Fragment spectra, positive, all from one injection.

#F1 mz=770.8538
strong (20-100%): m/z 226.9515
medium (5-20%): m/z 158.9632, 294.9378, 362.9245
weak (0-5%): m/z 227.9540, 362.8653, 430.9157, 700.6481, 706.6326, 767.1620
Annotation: Reads as salt cluster ion (C11H7O18F6Na10+). Retention 11.3 min.

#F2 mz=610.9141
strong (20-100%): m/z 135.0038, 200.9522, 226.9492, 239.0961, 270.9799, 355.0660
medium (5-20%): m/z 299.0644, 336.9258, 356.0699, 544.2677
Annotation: Reads as inorganic or metal-containing ion. A better scan would help confirm this. Retention 11.3 min.

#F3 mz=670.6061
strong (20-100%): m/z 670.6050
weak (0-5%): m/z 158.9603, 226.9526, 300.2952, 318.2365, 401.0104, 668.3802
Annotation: Reads as inorganic or metal-containing ion. A better scan would help confirm this. Retention 11.4 min.

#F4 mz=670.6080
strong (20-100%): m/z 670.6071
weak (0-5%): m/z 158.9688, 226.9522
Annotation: Reads as inorganic or metal-containing ion. A better scan would help confirm this. Retention 11.5 min.

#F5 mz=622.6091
strong (20-100%): m/z 264.2665 [C18H34N+], 265.2710
medium (5-20%): m/z 252.2684 [C17H34N+], 282.2730, 393.9488, 393.9696, 539.9401, 539.9973
weak (0-5%): m/z 216.9222, 264.1881
Annotation: A weak lead: Cer 40:1;O2, C40H79NO3, [M+H]+. A better scan would help confirm this. Retention 11.5 min.

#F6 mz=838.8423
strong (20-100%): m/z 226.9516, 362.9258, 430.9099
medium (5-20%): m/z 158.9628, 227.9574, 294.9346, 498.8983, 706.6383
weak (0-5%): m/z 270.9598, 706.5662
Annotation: Reads as salt cluster ion (C12H8O20F6Na11+). Retention 11.6 min.

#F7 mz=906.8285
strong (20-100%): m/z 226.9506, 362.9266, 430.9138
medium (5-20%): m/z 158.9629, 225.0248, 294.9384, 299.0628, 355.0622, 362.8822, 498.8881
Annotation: Reads as salt cluster ion (C13H13O26Na14+). A better scan would help confirm this. Retention 11.6 min.

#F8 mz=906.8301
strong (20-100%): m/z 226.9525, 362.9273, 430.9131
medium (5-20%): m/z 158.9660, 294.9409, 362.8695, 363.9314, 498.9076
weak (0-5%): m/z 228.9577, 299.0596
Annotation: Reads as salt cluster ion (C13H13O26Na14+). A better scan would help confirm this. Retention 11.8 min.

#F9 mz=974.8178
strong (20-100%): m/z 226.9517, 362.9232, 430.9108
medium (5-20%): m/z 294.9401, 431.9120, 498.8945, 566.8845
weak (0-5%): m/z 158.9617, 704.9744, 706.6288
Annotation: Reads as salt cluster ion (C14H14O28Na15+). Retention 11.8 min.

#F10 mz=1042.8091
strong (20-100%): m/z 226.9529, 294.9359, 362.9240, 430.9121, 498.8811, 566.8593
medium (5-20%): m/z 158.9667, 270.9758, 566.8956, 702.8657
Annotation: Reads as salt cluster ion (C15H11O26F6Na14+). Retention 11.9 min.

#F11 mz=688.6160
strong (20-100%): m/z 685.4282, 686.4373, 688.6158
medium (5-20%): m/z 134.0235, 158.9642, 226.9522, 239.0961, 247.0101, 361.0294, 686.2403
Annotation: Tentative composition C42H83NNaO4+. This ion alone may not settle the call. Retention 12.0 min.

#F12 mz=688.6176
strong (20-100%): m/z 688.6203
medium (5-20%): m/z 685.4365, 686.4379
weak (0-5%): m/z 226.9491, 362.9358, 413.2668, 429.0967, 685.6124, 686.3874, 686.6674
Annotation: Tentative composition C42H83NNaO4+. This ion alone may not settle the call. Retention 12.0 min.

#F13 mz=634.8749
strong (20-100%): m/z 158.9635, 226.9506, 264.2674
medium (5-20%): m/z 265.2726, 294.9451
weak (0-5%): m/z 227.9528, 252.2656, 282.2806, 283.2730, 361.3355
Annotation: Reads as inorganic or metal-containing ion. Retention 12.1 min.

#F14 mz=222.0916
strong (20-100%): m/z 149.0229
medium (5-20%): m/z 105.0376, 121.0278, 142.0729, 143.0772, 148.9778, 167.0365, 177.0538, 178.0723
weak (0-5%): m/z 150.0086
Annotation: Composition C15H12NO+; not identified further. A better scan would help confirm this. Much of the strong signal is not assigned to this ion. Retention 13.1 min.

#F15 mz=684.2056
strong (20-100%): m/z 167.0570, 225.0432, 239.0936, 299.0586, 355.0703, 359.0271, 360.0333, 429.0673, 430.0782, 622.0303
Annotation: Reads as siloxane background ion. A better scan would help confirm this. Retention 13.1 min.

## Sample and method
Source given for the study: animalia
MS platform: maXis
Preparation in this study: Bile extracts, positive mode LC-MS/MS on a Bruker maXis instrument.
Method: positive mode LC-MS/MS, maXis
Material: bile
Project: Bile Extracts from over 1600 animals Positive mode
